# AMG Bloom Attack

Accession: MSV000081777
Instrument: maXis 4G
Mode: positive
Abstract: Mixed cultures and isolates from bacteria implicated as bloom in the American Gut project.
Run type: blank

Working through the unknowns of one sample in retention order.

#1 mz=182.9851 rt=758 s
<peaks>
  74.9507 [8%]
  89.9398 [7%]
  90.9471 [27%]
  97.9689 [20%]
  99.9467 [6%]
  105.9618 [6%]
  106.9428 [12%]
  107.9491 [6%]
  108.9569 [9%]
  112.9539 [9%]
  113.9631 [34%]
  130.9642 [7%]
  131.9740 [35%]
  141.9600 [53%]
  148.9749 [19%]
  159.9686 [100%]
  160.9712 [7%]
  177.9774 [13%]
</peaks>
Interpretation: Reads as inorganic or metal-containing ion. (p = 0.80)

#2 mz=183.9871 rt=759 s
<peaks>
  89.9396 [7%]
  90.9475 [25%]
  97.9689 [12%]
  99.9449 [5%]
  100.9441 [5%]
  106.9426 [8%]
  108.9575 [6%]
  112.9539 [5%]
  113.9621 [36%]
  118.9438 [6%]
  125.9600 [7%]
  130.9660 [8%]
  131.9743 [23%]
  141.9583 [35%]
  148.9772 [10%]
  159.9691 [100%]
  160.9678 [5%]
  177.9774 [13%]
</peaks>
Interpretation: Reads as inorganic or metal-containing ion. (p = 0.80)

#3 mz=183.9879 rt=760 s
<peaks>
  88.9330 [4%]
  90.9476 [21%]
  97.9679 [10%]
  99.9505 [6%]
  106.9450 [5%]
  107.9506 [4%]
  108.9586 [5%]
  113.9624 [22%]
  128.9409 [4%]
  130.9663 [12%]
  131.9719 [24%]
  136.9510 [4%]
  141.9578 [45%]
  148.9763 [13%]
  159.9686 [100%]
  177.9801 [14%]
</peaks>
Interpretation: Reads as inorganic or metal-containing ion. (p = 0.80)

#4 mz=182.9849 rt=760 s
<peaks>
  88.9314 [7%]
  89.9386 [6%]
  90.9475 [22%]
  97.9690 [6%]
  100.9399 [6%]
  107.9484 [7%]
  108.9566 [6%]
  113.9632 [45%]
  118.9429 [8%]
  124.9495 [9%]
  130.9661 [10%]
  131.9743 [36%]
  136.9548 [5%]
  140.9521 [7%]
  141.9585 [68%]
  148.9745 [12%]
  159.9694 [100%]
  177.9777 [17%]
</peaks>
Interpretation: Reads as inorganic or metal-containing ion. (p = 0.80)

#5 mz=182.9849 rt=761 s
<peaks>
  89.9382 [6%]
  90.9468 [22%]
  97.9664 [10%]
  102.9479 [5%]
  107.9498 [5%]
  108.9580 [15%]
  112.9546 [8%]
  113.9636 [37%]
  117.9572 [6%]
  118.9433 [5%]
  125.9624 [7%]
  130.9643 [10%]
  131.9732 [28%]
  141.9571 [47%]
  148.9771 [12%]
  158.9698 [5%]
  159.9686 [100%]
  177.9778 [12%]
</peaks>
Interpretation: Reads as inorganic or metal-containing ion. A better scan would help confirm this. (p = 0.78)

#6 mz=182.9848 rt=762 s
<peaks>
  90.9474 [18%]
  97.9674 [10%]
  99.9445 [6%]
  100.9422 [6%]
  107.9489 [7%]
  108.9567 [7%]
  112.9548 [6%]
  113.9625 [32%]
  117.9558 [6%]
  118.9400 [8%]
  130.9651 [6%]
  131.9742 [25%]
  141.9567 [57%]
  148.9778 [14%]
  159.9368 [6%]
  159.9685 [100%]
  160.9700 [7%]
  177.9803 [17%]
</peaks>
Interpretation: Reads as inorganic or metal-containing ion. (p = 0.80)

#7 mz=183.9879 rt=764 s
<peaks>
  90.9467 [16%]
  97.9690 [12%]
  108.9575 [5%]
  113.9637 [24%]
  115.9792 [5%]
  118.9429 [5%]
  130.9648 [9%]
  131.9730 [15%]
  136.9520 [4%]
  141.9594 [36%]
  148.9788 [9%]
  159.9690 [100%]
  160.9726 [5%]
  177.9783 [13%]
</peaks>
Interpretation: Reads as inorganic or metal-containing ion. (p = 0.80)

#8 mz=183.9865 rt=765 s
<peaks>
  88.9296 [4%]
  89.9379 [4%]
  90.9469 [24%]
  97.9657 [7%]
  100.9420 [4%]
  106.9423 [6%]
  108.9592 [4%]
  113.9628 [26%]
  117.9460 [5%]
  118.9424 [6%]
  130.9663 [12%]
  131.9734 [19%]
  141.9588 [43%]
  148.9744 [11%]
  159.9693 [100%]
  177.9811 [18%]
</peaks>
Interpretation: Reads as inorganic or metal-containing ion. (p = 0.80)

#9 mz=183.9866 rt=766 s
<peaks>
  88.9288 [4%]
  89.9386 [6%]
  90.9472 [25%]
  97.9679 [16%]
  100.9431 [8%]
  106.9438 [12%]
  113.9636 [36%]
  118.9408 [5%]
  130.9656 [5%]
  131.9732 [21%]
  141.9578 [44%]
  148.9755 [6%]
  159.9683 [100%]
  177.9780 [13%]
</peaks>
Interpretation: Reads as inorganic or metal-containing ion. (p = 0.80)

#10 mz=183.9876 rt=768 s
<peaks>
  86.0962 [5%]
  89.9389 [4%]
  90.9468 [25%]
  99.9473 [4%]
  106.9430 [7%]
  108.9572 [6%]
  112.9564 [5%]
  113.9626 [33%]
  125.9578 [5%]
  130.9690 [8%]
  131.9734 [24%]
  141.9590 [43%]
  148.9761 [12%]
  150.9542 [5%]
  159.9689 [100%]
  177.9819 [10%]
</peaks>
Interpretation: Reads as inorganic or metal-containing ion. (p = 0.80)

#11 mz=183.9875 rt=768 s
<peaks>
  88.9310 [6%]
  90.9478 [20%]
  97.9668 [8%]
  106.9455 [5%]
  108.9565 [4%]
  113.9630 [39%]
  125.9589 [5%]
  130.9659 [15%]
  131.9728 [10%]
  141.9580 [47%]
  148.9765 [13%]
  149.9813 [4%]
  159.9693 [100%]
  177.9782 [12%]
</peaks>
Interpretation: Reads as inorganic or metal-containing ion. (p = 0.80)

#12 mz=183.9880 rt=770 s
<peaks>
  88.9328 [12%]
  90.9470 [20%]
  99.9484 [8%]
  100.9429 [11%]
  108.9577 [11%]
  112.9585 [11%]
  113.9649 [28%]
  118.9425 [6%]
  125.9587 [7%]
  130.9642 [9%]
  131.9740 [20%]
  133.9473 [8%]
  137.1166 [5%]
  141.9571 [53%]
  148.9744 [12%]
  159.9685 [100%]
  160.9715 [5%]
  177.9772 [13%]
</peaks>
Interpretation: Reads as inorganic or metal-containing ion. (p = 0.80)

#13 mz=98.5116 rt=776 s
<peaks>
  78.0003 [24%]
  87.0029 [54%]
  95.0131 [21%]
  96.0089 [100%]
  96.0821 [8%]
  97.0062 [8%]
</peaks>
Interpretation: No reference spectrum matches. No confident formula.

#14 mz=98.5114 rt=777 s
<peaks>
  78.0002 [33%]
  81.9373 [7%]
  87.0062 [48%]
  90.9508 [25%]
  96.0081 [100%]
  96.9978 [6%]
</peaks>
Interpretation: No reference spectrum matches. No confident formula.
